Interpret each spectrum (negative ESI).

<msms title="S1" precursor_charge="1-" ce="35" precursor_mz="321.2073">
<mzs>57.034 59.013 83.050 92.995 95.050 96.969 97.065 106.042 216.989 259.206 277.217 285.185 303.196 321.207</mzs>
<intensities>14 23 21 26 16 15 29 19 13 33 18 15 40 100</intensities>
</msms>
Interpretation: Probably FA 19:4;O2, C19H30O4, as [M-H]-. Observed at 569 s.
Fragment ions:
57.034: C3H5O-
59.013: C2H3O2-
83.050: C5H7O-
95.050: C6H7O-
97.065: C6H9O-
106.042: C7H6O-•
259.206: C18H27O- loss of CH2O3
277.217: C18H29O2- loss of CO2
285.185: C19H25O2- loss of 2 H2O
303.196: C19H27O3- loss of H2O
321.207: C19H29O4- precursor

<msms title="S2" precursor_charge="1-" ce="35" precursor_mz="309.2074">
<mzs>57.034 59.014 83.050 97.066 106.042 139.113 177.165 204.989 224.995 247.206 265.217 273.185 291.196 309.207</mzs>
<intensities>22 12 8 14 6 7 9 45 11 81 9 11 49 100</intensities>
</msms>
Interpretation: Likely formula C18H30O4 ([M-H]-, ion C18H29O4-). Likely class: Fatty Acyls. Observed at 570 s.
Fragment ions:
57.034: C3H5O-
59.014: C2H3O2-
83.050: C5H7O-
97.066: C6H9O-
139.113: C9H15O-
177.165: C13H21-
247.206: C17H27O- loss of CH2O3
273.185: C18H25O2- loss of 2 H2O
309.207: C18H29O4- precursor

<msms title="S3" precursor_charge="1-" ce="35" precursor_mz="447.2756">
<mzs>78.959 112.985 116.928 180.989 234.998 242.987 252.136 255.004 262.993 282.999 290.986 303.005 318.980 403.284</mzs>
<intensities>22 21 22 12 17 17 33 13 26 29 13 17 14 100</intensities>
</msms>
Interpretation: Likely formula C26H40O6 ([M-H]-, ion C26H39O6-). Some main peaks are unassigned, so the spectrum may be mixed. The spectrum may be mixed. Observed at 570 s.

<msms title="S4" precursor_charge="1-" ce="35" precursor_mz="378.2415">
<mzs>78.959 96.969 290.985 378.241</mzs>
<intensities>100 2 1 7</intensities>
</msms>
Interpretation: A weak lead: SPBP 18:1;O2, C18H38NO5P, [M-H]-. Observed at 571 s.
Fragment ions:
78.959: O3P-
378.241: C18H37NO5P- precursor

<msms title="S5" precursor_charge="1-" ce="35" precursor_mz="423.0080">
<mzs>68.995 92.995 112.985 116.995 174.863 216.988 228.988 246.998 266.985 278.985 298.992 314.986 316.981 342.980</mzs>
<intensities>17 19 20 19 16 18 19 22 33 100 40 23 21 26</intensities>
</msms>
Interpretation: Formula: undetermined. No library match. Observed at 574 s.

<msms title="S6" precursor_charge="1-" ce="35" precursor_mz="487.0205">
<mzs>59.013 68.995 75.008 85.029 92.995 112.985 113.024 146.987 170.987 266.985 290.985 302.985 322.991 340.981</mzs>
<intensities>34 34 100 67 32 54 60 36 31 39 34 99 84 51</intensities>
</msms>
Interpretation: Formula: undetermined. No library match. The spectrum may be mixed. Observed at 577 s.

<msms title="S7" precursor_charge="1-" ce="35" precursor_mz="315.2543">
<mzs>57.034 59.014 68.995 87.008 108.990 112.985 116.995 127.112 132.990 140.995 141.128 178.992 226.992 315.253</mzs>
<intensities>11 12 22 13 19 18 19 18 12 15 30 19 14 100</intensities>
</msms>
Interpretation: [M-H]- of C18H36O4; probably 9,10-Dihydroxystearic acid, CCCCCCCCC(O)C(O)CCCCCCCC(=O)O or a near isomer. The spectrum may be mixed. Observed at 578 s.

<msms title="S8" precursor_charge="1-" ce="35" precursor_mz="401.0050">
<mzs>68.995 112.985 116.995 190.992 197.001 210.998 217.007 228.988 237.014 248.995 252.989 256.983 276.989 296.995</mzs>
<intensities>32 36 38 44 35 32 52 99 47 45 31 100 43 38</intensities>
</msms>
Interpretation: Formula: undetermined. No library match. The spectrum may be mixed. Observed at 579 s.

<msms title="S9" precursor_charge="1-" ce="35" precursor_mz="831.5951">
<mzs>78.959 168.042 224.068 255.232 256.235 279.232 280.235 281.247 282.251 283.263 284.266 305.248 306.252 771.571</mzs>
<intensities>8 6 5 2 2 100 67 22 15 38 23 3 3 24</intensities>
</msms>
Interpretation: [M+HCOO]- of PC 36:2, C44H84NO8P. What was isolated is the M+1 isotope of that ion. Observed at 580 s.

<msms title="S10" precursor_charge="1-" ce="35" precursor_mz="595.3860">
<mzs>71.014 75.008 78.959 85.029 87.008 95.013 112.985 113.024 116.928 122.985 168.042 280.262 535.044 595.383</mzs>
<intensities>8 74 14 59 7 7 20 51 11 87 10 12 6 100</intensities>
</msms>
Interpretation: Formula: undetermined. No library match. Observed at 580 s.

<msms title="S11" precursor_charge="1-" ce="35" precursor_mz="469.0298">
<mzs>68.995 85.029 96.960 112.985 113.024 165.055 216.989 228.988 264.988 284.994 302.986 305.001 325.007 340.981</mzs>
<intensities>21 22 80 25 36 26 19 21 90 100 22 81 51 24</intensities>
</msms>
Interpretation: Likely metal adduct ion. The spectrum may be mixed. Observed at 581 s.

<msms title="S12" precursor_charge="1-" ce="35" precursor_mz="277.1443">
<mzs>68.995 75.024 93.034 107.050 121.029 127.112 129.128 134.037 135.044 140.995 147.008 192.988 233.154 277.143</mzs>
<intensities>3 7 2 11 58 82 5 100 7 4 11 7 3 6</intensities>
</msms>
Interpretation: Likely formula C16H22O4 ([M-H]-, ion C16H21O4-). Observed at 582 s.
Chance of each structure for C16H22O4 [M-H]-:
30% MEHP, CCCCC(CC)COC(=O)c1ccccc1C(=O)O
11% Octyl hydrogen phthalate, CCCCCCCCOC(=O)c1ccccc1C(=O)O
59% something else
Fragment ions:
107.050: C7H7O-
121.029: C7H5O2-
127.112: C8H15O-
129.128: C8H17O-
134.037: C8H6O2-•
135.044: C8H7O2-
277.143: C16H21O4- precursor

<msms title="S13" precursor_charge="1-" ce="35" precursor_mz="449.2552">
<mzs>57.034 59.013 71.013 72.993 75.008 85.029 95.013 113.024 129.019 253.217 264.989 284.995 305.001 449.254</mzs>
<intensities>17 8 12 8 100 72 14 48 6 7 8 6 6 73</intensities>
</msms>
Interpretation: [M-H]- of C25H38O7; a weak lead is CC12C=CCC1C1CCC3CC(OC4OC(C(=O)O)C(O)C(O)C4O)CCC3(C)C1CC2 or something close to it. The spectrum may be mixed. Observed at 583 s.
Chance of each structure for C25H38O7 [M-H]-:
22% CC12C=CCC1C1CCC3CC(OC4OC(C(=O)O)C(O)C(O)C4O)CCC3(C)C1CC2
78% something else
Fragment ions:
57.034: C3H5O-
59.013: C2H3O2-
71.013: C3H3O2-
72.993: C2HO3-
75.008: C2H3O3-
85.029: C4H5O2-
95.013: C5H3O2-
113.024: C5H5O3-
129.019: C5H5O4-
253.217: C16H29O2-
449.254: C25H37O7- precursor

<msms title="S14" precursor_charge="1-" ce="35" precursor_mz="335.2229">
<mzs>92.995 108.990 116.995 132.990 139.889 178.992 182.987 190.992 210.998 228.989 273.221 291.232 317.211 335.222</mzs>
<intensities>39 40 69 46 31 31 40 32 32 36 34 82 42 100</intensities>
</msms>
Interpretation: Likely formula C20H32O4 ([M-H]-, ion C20H31O4-). Some main peaks are unassigned, so the spectrum may be mixed. The spectrum may be mixed. Observed at 584 s.

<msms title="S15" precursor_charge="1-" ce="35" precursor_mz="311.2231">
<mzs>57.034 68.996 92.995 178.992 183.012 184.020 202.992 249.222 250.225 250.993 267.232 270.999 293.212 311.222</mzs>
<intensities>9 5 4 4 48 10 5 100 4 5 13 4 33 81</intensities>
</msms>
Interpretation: A weak lead: FA 18:2;O2, C18H32O4, [M-H]-. Observed at 584 s.
Fragment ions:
57.034: C3H5O-
249.222: C17H29O- loss of CH2O3
267.232: C17H31O2- loss of CO2
311.222: C18H31O4- precursor

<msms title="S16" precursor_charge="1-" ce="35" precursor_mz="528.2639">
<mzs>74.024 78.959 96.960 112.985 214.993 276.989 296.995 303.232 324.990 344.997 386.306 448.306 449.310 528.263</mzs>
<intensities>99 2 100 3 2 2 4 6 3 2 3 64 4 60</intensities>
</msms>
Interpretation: [M-H]- of C26H43NO8S; a weak lead is CC(CCC(=O)NCC(=O)O)C1CCC2C3C(O)CC4CC(OS(=O)(=O)O)CCC4(C)C3CCC12C or something close to it. Observed at 585 s.
Chance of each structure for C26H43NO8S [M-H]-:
25% CC(CCC(=O)NCC(=O)O)C1CCC2C3C(O)CC4CC(OS(=O)(=O)O)CCC4(C)C3CCC12C
12% glycochenodeoxycholic acid 7-sulfate, CC(CCC(=O)NCC(=O)O)C1CCC2C3C(OS(=O)(=O)O)CC4CC(O)CCC4(C)C3CCC12C
5% glycodeoxycholic acid 3-sulfate, CC(CCC(=O)NCC(=O)O)C1CCC2C3CCC4CC(OS(=O)(=O)O)CCC4(C)C3CC(O)C12C
58% something else
Fragment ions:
74.024: C2H4NO2-
96.960: HO4S-
528.263: C26H42NO8S- precursor

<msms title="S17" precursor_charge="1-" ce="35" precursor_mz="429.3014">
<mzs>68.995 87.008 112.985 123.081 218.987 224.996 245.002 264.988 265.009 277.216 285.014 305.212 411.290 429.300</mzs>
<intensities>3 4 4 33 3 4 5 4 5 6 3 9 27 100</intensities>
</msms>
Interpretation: Ion formula C27H41O4-; adduct and structure open. Observed at 585 s.

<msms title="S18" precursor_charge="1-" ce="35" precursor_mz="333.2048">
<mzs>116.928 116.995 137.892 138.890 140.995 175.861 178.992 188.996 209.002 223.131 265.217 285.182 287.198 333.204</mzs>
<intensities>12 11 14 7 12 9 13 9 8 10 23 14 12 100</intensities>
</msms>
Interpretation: Ion formula C18H30NaO4-; adduct and structure open. Another ion of the same compound would help confirm this. Observed at 586 s.

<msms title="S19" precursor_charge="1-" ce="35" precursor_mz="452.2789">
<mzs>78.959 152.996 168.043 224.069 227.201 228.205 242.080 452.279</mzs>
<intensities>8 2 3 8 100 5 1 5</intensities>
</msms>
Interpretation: Likely formula C21H44NO7P ([M-H]-, ion C21H43NO7P-). Likely class: Glycerophospholipids. Observed at 588 s.
Chance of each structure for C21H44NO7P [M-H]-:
30% CCCCCCCCCCCCCC(=O)OCC(O)COP(=O)(O)OCCN(C)C
70% something else
Fragment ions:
78.959: O3P-
224.069: C7H15NO5P-
227.201: C14H27O2-
452.279: C21H43NO7P- precursor

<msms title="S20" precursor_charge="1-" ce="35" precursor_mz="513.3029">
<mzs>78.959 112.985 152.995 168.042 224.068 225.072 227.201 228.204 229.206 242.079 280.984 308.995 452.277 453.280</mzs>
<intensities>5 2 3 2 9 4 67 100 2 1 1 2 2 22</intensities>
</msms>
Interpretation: Ion formula C23H47NO9P-; adduct and structure open. What was isolated is the M+1 isotope of that ion. Observed at 588 s.

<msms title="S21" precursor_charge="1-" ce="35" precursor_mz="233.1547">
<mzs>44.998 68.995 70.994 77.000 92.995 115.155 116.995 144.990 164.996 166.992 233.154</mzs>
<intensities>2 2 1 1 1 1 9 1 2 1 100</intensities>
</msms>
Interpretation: Ion formula C15H21O2-; adduct and structure open. Observed at 592 s.

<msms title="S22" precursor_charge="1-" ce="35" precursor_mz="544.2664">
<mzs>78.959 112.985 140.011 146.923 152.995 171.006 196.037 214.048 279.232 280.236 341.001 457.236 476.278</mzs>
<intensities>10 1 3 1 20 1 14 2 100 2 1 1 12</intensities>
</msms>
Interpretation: Probably LPE 18:2, C23H44NO7P, as [M-H+HCOONa]-. Another ion of the same compound would help confirm this. Observed at 594 s.
Fragment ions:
78.959: O3P-
279.232: C18H31O2-

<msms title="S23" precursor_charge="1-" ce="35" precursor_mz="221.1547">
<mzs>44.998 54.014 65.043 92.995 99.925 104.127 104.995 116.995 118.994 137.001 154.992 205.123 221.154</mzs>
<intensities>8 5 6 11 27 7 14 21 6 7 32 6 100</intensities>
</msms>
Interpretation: Likely formula C14H22O2 ([M-H]-, ion C14H21O2-). Some main peaks are unassigned, so the spectrum may be mixed. Observed at 595 s.

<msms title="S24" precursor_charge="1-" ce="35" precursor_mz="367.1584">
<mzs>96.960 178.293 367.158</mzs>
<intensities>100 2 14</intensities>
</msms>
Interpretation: Tentatively dehydroepiandrosterone sulfate, CC12CCC3C(CC=C4CC(OS(=O)(=O)O)CCC43C)C1CCC2=O (C19H28O5S, [M-H]-). Likely class: Steroids and steroid derivatives. A better scan would help confirm this. Observed at 599 s.
Chance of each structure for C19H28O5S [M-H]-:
67% dehydroepiandrosterone sulfate, CC12CCC3C(CC=C4CC(OS(=O)(=O)O)CCC43C)C1CCC2=O
7% CC1CC2C(CC=C3CC(OS(=O)(=O)O)CCC32C)C2CCC(=O)C12
3% testosterone sulfate, CC12CCC(=O)C=C1CCC1C2CCC2(C)C(OS(=O)(=O)O)CCC12
23% something else
Fragment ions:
96.960: HO4S-
367.158: C19H27O5S- precursor

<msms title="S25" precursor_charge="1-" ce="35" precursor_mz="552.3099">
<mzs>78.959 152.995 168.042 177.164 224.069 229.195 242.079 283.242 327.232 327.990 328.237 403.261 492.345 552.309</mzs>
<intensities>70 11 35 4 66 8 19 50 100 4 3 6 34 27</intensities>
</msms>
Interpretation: Ion formula C29H47NO7P-; adduct and structure open. A better scan would help confirm this. The spectrum may be mixed. Observed at 604 s.
Fragment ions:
78.959: O3P-
152.995: C3H6O5P-
168.042: C4H11NO4P-
177.164: C13H21-
224.069: C7H15NO5P-
229.195: C17H25-
242.079: C7H17NO6P-
283.242: C21H31-
403.261: C21H40O5P-
552.309: C29H47NO7P- precursor

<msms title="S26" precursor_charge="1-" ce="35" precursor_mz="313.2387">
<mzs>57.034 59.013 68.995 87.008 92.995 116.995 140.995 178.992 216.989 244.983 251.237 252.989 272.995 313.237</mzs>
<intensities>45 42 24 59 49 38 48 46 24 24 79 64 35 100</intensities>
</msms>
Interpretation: Ion formula C18H33O4-; adduct and structure open. Some main peaks are unassigned, so the spectrum may be mixed. The spectrum may be mixed. Observed at 604 s.

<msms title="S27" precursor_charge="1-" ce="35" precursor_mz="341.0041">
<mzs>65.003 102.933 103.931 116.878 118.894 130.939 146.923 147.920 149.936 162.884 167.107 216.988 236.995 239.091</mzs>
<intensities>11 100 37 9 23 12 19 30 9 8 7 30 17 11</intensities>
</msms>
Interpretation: Likely nickel adduct ion: NiC10H11N4O6-. The spectrum may be mixed. Observed at 604 s.

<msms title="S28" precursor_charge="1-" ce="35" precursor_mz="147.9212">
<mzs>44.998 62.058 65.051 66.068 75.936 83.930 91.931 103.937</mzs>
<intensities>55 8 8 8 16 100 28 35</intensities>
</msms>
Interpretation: Likely inorganic or metal-containing ion. Observed at 605 s.

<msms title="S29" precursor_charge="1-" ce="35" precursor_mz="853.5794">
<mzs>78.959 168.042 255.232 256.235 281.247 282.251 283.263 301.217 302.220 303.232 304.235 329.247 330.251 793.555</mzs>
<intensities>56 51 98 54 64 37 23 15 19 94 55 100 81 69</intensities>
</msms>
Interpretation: [M+HCOO]- of PC 38:5, C46H82NO8P. What was isolated is the M+1 isotope of that ion. Observed at 606 s.

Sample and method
Organism or sample type: Homo sapiens
Mass spectrometer: Thermo Orbitrap Fusion Lumos Tribrid
Clinical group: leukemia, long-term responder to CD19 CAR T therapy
Method: reversed-phase negative
Treatment: CD19 CAR T cell therapy
Material: bone marrow serum
Time: day 28 after CAR T infusion
Sample: outcome: Long-term responders
Data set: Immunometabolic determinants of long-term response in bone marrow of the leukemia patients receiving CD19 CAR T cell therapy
